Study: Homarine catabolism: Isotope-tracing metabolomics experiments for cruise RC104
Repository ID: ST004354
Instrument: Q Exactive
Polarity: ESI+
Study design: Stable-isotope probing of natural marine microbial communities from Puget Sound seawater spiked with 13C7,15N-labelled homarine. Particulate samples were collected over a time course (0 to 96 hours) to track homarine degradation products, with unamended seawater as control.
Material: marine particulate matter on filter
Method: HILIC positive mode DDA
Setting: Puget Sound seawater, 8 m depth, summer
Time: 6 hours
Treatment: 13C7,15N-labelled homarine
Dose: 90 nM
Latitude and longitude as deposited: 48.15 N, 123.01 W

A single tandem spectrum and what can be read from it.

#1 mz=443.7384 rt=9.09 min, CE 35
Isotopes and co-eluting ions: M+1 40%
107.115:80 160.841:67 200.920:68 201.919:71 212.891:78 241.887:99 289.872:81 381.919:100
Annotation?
Reads as inorganic or metal-containing ion. Estimated probability 0.65.
